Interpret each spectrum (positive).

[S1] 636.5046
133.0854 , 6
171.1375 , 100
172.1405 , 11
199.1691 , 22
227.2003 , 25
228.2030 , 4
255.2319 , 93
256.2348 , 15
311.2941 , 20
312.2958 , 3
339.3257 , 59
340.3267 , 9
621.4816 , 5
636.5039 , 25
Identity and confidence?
Ion formula probably C34H70NO9+. RT 8.0 min.
Structure candidates for C34H66O9 [M+NH4]+, most likely first: CCCCCCCCCCCCCC(=O)OCCOCCOCCOCCOCCOCCOC(=O)CCCCCCC (in silico): 15%; none of these: 85%
Annotated peaks: 171.1375: C10H19O2+; 199.1691: C12H23O2+; 227.2003: C14H27O2+; 255.2319: C16H31O2+; 311.2941: C20H39O2+; 339.3257: C22H43O2+; 636.5039: C34H70NO9+ precursor

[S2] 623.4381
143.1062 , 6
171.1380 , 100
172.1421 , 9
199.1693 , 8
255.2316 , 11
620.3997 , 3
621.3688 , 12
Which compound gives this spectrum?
Small ions: 171.1380 C10H19O2+, 143.1062 C8H15O2+. RT 6.1 min.

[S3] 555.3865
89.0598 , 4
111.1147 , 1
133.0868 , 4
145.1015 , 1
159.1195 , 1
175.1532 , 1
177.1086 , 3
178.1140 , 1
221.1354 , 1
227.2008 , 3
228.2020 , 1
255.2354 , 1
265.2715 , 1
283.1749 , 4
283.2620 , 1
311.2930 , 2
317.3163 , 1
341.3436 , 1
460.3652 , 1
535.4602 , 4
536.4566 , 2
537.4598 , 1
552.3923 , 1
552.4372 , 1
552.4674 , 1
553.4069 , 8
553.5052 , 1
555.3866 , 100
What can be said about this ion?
Small ions: 89.0598 C4H9O2+. Possible markers: 89.0598 (polyethylene glycol unit). RT 7.8 min.

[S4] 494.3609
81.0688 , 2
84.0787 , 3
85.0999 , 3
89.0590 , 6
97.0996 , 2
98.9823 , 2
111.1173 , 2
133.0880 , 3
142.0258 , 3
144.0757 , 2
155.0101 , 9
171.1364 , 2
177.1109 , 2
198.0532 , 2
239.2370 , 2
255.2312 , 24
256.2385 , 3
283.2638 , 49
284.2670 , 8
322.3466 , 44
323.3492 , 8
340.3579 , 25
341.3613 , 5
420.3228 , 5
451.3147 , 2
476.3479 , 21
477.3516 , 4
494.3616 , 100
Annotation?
Ion formula C25H53NO6P+; adduct and structure open. Likely class: Glycerophospholipids. RT 6.4 min.
Annotated peaks: 85.0999: C6H13+; 142.0258: C2H9NO4P+; 155.0101: C3H8O5P+; 255.2312: C16H31O2+; 322.3466: C22H44N+ (loss of C3H9O6P); 420.3228: C22H47NO4P+ (loss of C3H6O2); 476.3479: C25H51NO5P+ (loss of H2O); 494.3616: C25H53NO6P+ precursor

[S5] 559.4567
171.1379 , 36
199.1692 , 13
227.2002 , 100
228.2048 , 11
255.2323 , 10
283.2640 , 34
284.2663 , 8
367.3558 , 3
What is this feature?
Ion formula probably C32H63O7+. RT 8.6 min.
Structure candidates for C32H62O7 [M+H]+, most likely first: CCCCCCCCCCCC(=O)OCCOCCOCCOCCOC(=O)CCCCCCCCCCC: 43%; none of these: 57%
Annotated peaks: 171.1379: C10H19O2+; 199.1692: C12H23O2+; 227.2002: C14H27O2+

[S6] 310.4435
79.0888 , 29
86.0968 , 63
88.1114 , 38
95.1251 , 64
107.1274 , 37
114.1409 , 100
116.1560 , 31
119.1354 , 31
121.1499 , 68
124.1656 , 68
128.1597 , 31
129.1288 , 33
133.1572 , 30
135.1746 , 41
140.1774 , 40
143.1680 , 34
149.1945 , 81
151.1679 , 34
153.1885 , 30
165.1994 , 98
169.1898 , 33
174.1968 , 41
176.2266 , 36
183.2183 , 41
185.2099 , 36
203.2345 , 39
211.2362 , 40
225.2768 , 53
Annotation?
Small ions: 88.1114 C5H14N+, 86.0968 C5H12N+. Possible markers: 86.0968 (leucine or isoleucine immonium). RT 7.1 min.

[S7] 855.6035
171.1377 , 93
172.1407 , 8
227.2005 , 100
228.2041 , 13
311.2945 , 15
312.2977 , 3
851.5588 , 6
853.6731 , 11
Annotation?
Tentatively CCCCCCCCCCCC(=O)OCCOCCOCCOCCOCCOCCOCCOCCOCCOCCOCCOCCOC(=O)CCCCCCC or a related isomer (C44H86O15, [M+H]+). RT 7.1 min.
Structure candidates for C44H86O15 [M+H]+, most likely first: CCCCCCCCCCCC(=O)OCCOCCOCCOCCOCCOCCOCCOCCOCCOCCOCCOCCOC(=O)CCCCCCC: 41%; CCCCCCCCCCCC(=O)OCCOCCOCCOCCOCCOCCOCCOCCOCCOCCOCCOCCOC(=O)C(CC)CCCC: 5%; none of these: 54%
Annotated peaks: 171.1377: C10H19O2+; 227.2005: C14H27O2+; 311.2945: C20H39O2+

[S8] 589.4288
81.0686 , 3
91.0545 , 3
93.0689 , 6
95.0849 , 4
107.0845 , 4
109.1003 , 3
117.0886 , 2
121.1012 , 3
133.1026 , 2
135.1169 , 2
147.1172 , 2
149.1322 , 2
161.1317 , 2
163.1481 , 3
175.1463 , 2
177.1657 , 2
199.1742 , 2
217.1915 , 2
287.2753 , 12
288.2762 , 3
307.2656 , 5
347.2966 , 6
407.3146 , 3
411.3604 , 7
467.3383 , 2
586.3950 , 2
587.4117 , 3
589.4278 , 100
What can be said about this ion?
Ion formula probably C30H62NaO9+. Another ion of the same compound would help confirm this. RT 6.3 min.

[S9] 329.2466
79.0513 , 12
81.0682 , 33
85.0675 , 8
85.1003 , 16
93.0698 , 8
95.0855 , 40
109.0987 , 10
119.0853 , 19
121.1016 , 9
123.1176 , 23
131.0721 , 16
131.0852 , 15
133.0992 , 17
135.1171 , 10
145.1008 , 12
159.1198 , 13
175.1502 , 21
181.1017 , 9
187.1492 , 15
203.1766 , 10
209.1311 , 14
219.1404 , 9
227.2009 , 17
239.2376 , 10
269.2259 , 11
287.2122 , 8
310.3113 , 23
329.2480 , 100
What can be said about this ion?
Ion formula C22H33O2+; adduct and structure open. RT 6.2 min.

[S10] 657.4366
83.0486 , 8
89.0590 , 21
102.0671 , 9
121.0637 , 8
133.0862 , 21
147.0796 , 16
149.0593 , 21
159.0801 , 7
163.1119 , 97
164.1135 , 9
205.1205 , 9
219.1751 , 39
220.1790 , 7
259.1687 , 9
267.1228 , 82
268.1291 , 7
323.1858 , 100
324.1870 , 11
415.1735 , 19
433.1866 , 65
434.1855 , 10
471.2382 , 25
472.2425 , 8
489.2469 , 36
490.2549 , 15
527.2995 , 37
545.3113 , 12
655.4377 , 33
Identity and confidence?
Ion formula C39H61O8+; adduct and structure open. Likely class: Benzene and substituted derivatives. RT 6.4 min.
Annotated peaks: 83.0486: C5H7O+; 121.0637: C8H9O+; 147.0796: C10H11O+; 149.0593: C9H9O2+; 159.0801: C11H11O+; 163.1119: C11H15O+; 259.1687: C17H23O2+; 267.1228: C14H19O5+; 415.1735: C23H27O7+; 471.2382: C27H35O7+ (loss of C12H26O); 489.2469: C27H37O8+ (loss of C12H24); 490.2549: C27H38O8+•; 527.2995: C31H43O7+ (loss of C8H18O); 545.3113: C31H45O8+ (loss of C8H16)

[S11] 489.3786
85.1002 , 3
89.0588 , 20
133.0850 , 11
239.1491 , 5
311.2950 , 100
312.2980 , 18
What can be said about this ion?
Ion formula C27H53O7+; adduct and structure open. RT 7.8 min.

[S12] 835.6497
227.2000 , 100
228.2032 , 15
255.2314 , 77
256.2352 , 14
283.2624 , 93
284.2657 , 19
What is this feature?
Tentatively CCCCCCCCCCCCCCCC(=O)OCCOCCOCCOCCOCCOCCOCCOCCOCCOC(=O)CCCCCCCCCCC or a related isomer (C46H90O12, [M+H]+). Another ion of the same compound would help confirm this. RT 9.2 min.
Annotated peaks: 227.2000: C14H27O2+; 255.2314: C16H31O2+; 283.2624: C18H35O2+

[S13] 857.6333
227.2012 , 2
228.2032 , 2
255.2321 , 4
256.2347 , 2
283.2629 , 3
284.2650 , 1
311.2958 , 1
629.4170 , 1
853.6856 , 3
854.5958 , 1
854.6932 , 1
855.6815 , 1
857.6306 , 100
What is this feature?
Tentatively CCCCCCCCCCCCCCCC(=O)OCCOCCOCCOCCOCCOCCOCCOCCOCCOC(=O)CCCCCCCCCCC or a related isomer (C46H90O12, [M+Na]+). RT 9.1 min.

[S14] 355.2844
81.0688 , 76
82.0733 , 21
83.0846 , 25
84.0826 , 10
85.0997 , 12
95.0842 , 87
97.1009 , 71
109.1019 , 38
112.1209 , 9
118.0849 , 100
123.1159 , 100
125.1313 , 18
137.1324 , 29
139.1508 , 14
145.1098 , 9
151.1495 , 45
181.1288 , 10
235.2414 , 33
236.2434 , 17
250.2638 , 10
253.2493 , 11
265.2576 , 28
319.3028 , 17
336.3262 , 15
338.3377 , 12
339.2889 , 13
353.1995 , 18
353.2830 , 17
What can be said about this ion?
Small ions: 137.1324 C10H17+, 125.1313 C9H17+, 123.1159 C9H15+, 97.1009 C7H13+, 83.0846 C6H11+. RT 6.4 min.

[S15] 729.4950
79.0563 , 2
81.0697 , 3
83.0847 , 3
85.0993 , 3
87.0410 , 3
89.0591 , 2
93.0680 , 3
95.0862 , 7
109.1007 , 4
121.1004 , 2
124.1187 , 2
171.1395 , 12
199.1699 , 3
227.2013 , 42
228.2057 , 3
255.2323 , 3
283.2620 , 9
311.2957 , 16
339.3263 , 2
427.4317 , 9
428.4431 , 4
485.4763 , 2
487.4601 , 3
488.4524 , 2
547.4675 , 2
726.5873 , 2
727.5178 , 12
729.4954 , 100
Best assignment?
Small ions: 109.1007 C8H13+, 83.0847 C6H11+, 81.0697 C6H9+. RT 8.4 min.

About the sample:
Organism: Homo sapiens
MS platform: maXis
Sample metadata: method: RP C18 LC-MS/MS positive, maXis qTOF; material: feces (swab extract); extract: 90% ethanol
Title: AMG 500 antibiotics 09222016
Repository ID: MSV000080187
